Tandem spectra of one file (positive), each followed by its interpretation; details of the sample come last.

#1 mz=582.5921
281.2932 193
282.2778 999 C18H36NO+
283.2831 182
299.3059 339 C18H39N2O+
300.3087 69
537.5386 49
Result: Likely N-[2-(hexadecanoylamino)ethyl]octadecanamide, CCCCCCCCCCCCCCCCCC(=O)NCCNC(=O)CCCCCCCCCCCCCCC or a close isomer (C36H72N2O2, [M+NH4]+). tR 622 s.
Ranked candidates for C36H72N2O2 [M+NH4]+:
  N-[2-(hexadecanoylamino)ethyl]octadecanamide, CCCCCCCCCCCCCCCCCC(=O)NCCNC(=O)CCCCCCCCCCCCCCC: 0.71
  not listed: 0.29

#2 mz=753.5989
244.1362 316
246.1481 302 C15H20NO2+
276.2679 238 C19H34N+
290.1401 561 C19H18N2O+•
294.1356 200 C18H18N2O2+•
334.1276 228 C17H20NO6+
336.1445 999 C17H22NO6+
337.1514 192 C17H23NO6+•
368.2129 189 C27H28O+•
424.2683 257 C23H38NO6+
Result: A weak lead: HexCer 37:4;O2, C43H77NO8, [M+NH4]+. This scan alone may not settle the call. tR 553 s.

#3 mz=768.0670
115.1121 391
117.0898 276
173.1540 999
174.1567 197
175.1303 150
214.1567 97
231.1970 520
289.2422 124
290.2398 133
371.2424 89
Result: Small ions: 173.1540 C10H21O2+, 115.1121 C7H15O+. tR 582 s.

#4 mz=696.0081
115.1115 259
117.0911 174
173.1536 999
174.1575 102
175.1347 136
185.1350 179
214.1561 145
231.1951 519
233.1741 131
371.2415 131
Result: Small ions: 173.1536 C10H21O2+, 117.0911 C6H13O2+. tR 560 s.

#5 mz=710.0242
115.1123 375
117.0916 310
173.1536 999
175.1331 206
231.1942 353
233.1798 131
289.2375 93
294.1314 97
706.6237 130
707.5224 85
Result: Ranked ion formulas (unconfirmed): C17H27N3NaO20P2S+ (score 0.14, explains 62%). Small ions: 173.1536 C10H21O2+, 117.0916 C6H13O2+, 115.1123 C7H15O+. tR 557 s.

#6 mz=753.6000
244.1354 79
259.2409 212 C19H31+
276.2672 999 C19H34N+
277.2704 117
290.1389 86 C16H20NO4+
294.2775 109 C19H36NO+
300.2896 97 C18H38NO2+
336.1430 135 C17H22NO6+
558.5258 165 C37H68NO2+
576.5303 122
Result: A weak lead: HexCer 37:4;O2, C43H77NO8, [M+NH4]+. tR 554 s.

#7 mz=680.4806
439.2048 213 C26H32O4P+
495.2660 999 C30H40O4P+
496.2708 401
551.3283 868 C34H48O4P+
552.3325 293
607.3919 566 C38H56O4P+
608.4001 210 C38H57O4P+•
609.3977 72
663.4540 341 C42H64O4P+
664.4579 127
Result: [M+NH4]+ of C42H63O4P, probably Tris(2,4-di-tert-butylphenyl)phosphate, CC(C)(C)c1ccc(OP(=O)(Oc2ccc(C(C)(C)C)cc2C(C)(C)C)Oc2ccc(C(C)(C)C)cc2C(C)(C)C)c(C(C)(C)C)c1. tR 614 s.
Ranked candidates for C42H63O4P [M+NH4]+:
  Tris(2,4-di-tert-butylphenyl)phosphate, CC(C)(C)c1ccc(OP(=O)(Oc2ccc(C(C)(C)C)cc2C(C)(C)C)Oc2ccc(C(C)(C)C)cc2C(C)(C)C)c(C(C)(C)C)c1: 0.80
  not listed: 0.20

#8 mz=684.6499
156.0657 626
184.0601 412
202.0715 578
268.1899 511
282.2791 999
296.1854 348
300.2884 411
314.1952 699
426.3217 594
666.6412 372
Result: Likely formula C42H85NO5 ([M+H]+, ion C42H86NO5+). tR 556 s.

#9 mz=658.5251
151.0758 126 C9H11O2+
169.0479 179
173.1525 155
179.0336 142 C9H7O4+
195.0647 272 C10H11O4+
197.0801 232 C10H13O4+
221.0439 366 C11H9O5+
223.0597 265 C11H11O5+
239.0545 265 C11H11O6+
241.0719 999
Result: Ion formula probably C37H72NO8+. tR 550 s.

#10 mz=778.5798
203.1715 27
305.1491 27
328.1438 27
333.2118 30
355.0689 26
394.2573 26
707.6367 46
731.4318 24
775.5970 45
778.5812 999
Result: Ion formula probably C43H81NNaO9+. This scan alone may not settle the call. tR 557 s.

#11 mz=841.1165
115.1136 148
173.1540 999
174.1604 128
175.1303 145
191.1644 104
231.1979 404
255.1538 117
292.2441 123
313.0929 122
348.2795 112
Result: Small ions: 174.1604 C8H20N3O+, 173.1540 C10H21O2+. tR 630 s.

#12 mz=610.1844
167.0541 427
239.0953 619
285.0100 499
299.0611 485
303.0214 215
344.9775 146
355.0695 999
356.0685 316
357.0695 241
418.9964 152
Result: Reads as siloxane background ion. This scan alone may not settle the call. tR 604 s.

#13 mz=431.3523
151.0752 465 C9H11O2+
165.0544 329 C9H9O3+
165.0906 330 C10H13O2+
167.0715 999
177.0905 161 C11H13O2+
179.0706 137 C10H11O3+
189.0924 243
193.0841 190
207.1023 202 C12H15O3+
217.1233 150 C14H17O2+
Result: Ion formula probably C28H47O3+. tR 552 s.
Ranked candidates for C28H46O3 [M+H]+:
  CC1=C(C)C2=C(CCC(C)(CCCC(C)CCCC(C)CCCC(C)C)O2)C(=O)C1=O: 0.11
  CC(=CCC1=C(O)C(C)=C(C)C(=O)C1=O)CCCC(C)CCCC(C)CCCC(C)C: 0.06
  Cc1c(O)cc2c(c1C)OC(C)(CCCC(C)CCCC(C)CCCC(C)C)CC2=O: 0.05
  Cc1c(O)cc2c(c1C=O)OC(C)(CCCC(C)CCCC(C)CCCC(C)C)CC2: 0.03
  not listed: 0.75

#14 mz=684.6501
181.1218 239 C11H17O2+
252.2704 97
264.2671 560 C18H34N+
265.2573 119
282.2786 999 C18H36NO+
283.2827 155
300.2899 476 C18H38NO2+
648.6255 135 C42H82NO3+
666.6363 295 C42H84NO4+
667.6400 218
Result: A weak lead: Cer 42:0;O4, C42H85NO5, [M+H]+. tR 553 s.

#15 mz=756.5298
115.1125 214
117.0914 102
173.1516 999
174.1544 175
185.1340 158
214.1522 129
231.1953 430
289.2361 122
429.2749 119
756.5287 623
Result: Small ions: 117.0914 C6H13O2+, 115.1125 C7H15O+. tR 584 s.

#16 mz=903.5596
519.2324 273
520.2463 586
521.2455 287 C33H33N2O4+
606.2792 460
607.2738 213
623.2476 287 C35H35N4O7+
625.2620 260
675.3177 628 C40H43N4O6+
676.3224 251
903.5618 999 C55H75N4O7+ (precursor)
Result: Likely formula C55H74N4O7 ([M+H]+, ion C55H75N4O7+). tR 629 s.

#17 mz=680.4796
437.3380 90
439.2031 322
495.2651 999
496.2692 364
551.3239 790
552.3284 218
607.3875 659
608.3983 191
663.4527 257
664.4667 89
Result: [M+NH4]+ of C42H63O4P, probably Tris(2,4-di-tert-butylphenyl)phosphate, CC(C)(C)c1ccc(OP(=O)(Oc2ccc(C(C)(C)C)cc2C(C)(C)C)Oc2ccc(C(C)(C)C)cc2C(C)(C)C)c(C(C)(C)C)c1. tR 616 s.

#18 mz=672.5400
149.0591 130 C9H9O2+
165.0546 167 C9H9O3+
167.0700 66 C9H11O3+
193.0488 298 C10H9O4+
195.0675 140 C13H9NO+•
211.0595 999 C10H11O5+
213.0753 951 C10H13O5+
214.0721 79
229.0683 114
231.0873 170 C10H15O6+
Result: Ion formula probably C38H74NO8+. This scan alone may not settle the call. tR 561 s.

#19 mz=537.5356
281.2956 122 C18H37N2+
282.2787 999 C18H36NO+
283.2836 171
299.3060 109 C18H39N2O+
Result: [M+H]+ of C34H68N2O2; a weak lead is N-[2-(hexadecanoylamino)ethyl]hexadecanamide, CCCCCCCCCCCCCCCC(=O)NCCNC(=O)CCCCCCCCCCCCCCC or something close to it. tR 623 s.
Ranked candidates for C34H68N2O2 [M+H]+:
  N-[2-(hexadecanoylamino)ethyl]hexadecanamide, CCCCCCCCCCCCCCCC(=O)NCCNC(=O)CCCCCCCCCCCCCCC: 0.68
  not listed: 0.32

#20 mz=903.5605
563.2304 790 C33H31N4O5+
564.2319 431
607.2527 542 C35H35N4O6+
608.2623 268 C37H38NO7+
622.2411 344 C35H34N4O7+•
623.2474 999 C35H35N4O7+
624.2466 463
625.2592 280
901.5432 355
903.5612 446 C55H75N4O7+ (precursor)
Result: Likely formula C55H74N4O7 ([M+H]+, ion C55H75N4O7+). tR 626 s.
Ranked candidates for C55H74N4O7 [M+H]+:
  CCC1=C(C)C2=NC1=CC1=C(C)C3=C(O)C(O)(C(=O)OC)C(=C4NC(=CC5=NC(=C2)C(C(C)=O)=C5C)C(C)C4CCC(=O)OCC=C(C)CCCC(C)CCCC(C)CCCC(C)C)C3=N1: 0.07
  C=Cc1c(C)c2cc3nc(c4c5nc(cc6[nH]c(cc1[nH]2)c(C)c6CC)C(C)=C5C(=O)OC4(O)C(=O)OC)C(CCC(=O)OCC=C(C)CCCC(C)CCCC(C)CCCC(C)C)C3C: 0.06
  not listed: 0.87

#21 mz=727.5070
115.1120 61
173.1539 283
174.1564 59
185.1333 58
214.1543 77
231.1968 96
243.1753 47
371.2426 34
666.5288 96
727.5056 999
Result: Small ions: 173.1539 C10H21O2+, 115.1120 C7H15O+. tR 569 s.

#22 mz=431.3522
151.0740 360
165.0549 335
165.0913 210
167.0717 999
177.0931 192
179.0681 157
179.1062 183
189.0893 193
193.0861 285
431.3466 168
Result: Ion formula probably C28H47O3+. Possibly formed in the source. tR 550 s.

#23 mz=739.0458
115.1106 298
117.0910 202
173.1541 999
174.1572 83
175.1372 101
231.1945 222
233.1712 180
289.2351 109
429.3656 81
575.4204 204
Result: Small ions: 173.1541 C10H21O2+, 117.0910 C6H13O2+. tR 571 s.

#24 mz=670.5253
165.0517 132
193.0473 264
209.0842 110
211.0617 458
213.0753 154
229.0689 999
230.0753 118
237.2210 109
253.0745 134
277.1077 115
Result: Ion formula probably C38H72NO8+. This scan alone may not settle the call. tR 556 s.

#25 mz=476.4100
151.0757 305 C9H11O2+
165.0561 193
167.0697 999 C9H11O3+
179.0697 100 C10H11O3+
179.1093 106
189.0924 140
193.0869 244
207.1029 182
431.3517 143 C28H47O3+
432.3569 182
Result: Ion formula probably C30H54NO3+. tR 553 s.

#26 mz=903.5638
520.2534 128
548.2754 142 C31H38N3O6+
591.2601 999 C35H35N4O5+
592.2625 631
593.2728 405 C35H37N4O5+
607.2532 122 C35H35N4O6+
608.2603 176 C35H36N4O6+•
609.2686 544 C35H37N4O6+
610.2764 152 C35H38N4O6+•
903.5599 656 C55H75N4O7+ (precursor)
Result: Likely formula C55H74N4O7 ([M+H]+, ion C55H75N4O7+). Likely class: Tetrapyrroles and derivatives. tR 595 s.

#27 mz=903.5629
520.2513 104
559.2391 111
591.2585 999 C35H35N4O5+
592.2585 406 C36H36N2O6+•
593.2686 251
608.2601 193 C35H36N4O6+•
609.2711 431 C35H37N4O6+
610.2711 120
885.5506 113 C55H73N4O6+
903.5558 390 C55H75N4O7+ (precursor)
Result: Likely formula C55H74N4O7 ([M+H]+, ion C55H75N4O7+). tR 594 s.

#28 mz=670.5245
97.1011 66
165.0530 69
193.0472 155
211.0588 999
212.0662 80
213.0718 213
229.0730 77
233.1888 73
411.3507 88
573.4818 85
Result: Ion formula probably C38H72NO8+. This scan alone may not settle the call. tR 564 s.

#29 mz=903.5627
460.2224 195 C27H30N3O4+
492.2495 220 C28H34N3O5+
519.2416 217 C32H31N4O3+
520.2445 484 C29H34N3O6+
593.2806 252
606.2781 342
607.2496 238
675.3168 546 C40H43N4O6+
676.3198 240
903.5637 999 C55H75N4O7+ (precursor)
Result: Likely formula C55H74N4O7 ([M+H]+, ion C55H75N4O7+). This scan alone may not settle the call. tR 628 s.

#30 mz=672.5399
149.0589 42 C9H9O2+
167.0679 87
190.8998 54
193.0487 252 C10H9O4+
195.0642 122 C10H11O4+
211.0588 99
213.0753 999 C10H13O5+
214.0786 161
231.0879 96
343.2086 47
Result: Ion formula probably C38H74NO8+. tR 559 s.

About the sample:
Organism: Atta texana
Instrument: maXis
Method: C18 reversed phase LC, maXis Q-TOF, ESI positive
Extract: dichloromethane-methanol (2:1)
Material: fungus garden
Setting: fungus garden layer B
Title: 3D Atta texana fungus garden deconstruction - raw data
